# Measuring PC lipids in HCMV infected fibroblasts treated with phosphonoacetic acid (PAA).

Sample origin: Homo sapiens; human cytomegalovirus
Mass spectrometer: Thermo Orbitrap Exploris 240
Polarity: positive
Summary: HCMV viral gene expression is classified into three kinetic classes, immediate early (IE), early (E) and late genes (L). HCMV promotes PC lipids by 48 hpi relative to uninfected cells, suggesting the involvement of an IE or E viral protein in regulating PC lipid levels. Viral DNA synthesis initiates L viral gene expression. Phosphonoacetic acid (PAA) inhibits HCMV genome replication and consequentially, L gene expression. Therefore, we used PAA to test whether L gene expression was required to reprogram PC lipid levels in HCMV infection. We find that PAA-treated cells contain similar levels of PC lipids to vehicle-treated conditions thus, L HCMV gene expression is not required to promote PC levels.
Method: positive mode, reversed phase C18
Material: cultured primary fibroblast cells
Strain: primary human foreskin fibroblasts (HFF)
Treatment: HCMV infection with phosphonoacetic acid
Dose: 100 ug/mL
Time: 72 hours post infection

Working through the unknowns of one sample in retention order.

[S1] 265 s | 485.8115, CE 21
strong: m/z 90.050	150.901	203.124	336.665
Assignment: Reads as inorganic or metal-containing ion. A better scan would help confirm this.

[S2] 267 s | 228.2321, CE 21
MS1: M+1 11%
weak: m/z 157.159 [C10H21O+ loss of C4H9N]	168.175 [C11H22N+ loss of C3H8O]	202.065
strong: m/z 228.232 [C14H30NO+ precursor]
Assignment: C14H30NO+; most likely C14H29NO as [M+H]+. No structure assigned.

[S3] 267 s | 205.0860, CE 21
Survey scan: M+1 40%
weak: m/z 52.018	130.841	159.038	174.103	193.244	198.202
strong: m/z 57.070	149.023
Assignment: Mass differences fit C4H8 to 149.023. No formula scored well. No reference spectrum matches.

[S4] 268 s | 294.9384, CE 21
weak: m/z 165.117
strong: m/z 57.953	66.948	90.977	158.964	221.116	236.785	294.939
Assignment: Reads as salt cluster ion (C4O4F6Na3+). The spectrum may be mixed.

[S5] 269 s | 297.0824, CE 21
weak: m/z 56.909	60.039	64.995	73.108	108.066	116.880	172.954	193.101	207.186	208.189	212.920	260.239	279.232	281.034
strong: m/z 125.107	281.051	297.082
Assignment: Reads as siloxane background ion. A better scan would help confirm this.

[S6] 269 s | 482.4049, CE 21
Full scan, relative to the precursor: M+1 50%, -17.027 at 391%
weak: m/z 62.888	102.128	158.964	184.073	304.745	346.884
strong: m/z 89.060	133.086	177.113	203.085	283.175 [C12H27O7+]	465.379 [C25H53O7+ loss of NH3]	482.405 [C25H56NO7+ precursor]
Assignment: C25H56NO7+; most likely C25H52O7 as [M+NH4]+. No structure assigned. Class: Organooxygen compounds.
Chance of each structure for C25H52O7 [M+NH4]+: CCCCCCCCCCCCCOCCOCCOCCOCCOCCOCCO 0.30 | CC(C)CCCCCCCCCCOCCOCCOCCOCCOCCOCCO 0.04 | not listed 0.66

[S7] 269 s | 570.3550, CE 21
weak: m/z 89.060	100.871	126.990	133.086	133.879	191.030	212.183	230.177	256.812	308.269	371.229
strong: m/z 184.073 [C5H15NO4P+]	570.355 [C30H53NO7P+ precursor]
Assignment: C30H53NO7P+; most likely C30H52NO7P as [M+H]+. No structure assigned. Class: Glycerophospholipids.

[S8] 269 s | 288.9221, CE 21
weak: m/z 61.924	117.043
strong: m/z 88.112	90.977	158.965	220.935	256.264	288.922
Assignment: Reads as inorganic or metal-containing ion. A better scan would help confirm this. The spectrum may be mixed.
